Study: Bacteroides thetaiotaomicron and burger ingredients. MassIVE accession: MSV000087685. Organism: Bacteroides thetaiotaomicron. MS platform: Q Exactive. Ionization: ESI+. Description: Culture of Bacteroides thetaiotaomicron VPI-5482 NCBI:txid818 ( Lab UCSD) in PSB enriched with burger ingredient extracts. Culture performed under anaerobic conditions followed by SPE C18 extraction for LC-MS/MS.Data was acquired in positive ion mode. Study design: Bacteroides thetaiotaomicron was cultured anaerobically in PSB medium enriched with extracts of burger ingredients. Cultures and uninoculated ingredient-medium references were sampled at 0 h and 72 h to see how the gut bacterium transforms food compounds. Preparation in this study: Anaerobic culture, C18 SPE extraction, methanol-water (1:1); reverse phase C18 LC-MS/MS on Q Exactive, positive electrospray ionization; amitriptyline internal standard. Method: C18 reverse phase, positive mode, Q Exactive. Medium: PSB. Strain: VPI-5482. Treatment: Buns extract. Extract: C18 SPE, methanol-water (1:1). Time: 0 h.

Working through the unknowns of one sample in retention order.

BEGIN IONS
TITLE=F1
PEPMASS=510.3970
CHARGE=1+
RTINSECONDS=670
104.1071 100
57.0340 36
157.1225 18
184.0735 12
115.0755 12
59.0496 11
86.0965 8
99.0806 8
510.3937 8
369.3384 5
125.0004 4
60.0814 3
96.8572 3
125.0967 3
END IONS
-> Low-mass fragments fit 157.1225 C9H17O2+, 104.1071 C5H14NO+, 57.0340 C3H5O+. Possible markers: 104.1071 (choline). Tentative formulas, best first: C30H56NO3S+ (77% of fragment height). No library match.

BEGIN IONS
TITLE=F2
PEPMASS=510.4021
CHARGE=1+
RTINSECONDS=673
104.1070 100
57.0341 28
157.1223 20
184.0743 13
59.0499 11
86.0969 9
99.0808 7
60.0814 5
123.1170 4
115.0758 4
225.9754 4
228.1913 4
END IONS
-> Ion formula probably C26H56NO8+. Class: Organooxygen compounds. This scan alone may not settle the call.

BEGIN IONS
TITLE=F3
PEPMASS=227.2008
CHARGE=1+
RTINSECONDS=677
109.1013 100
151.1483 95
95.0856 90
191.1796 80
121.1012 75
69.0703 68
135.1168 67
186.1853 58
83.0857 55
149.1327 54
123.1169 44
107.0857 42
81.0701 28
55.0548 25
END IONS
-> Precursor loses 2 H2O to 191.1796. Low-mass fragments fit 151.1483 C11H19+, 109.1013 C8H13+, 95.0856 C7H11+. No confident formula. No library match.
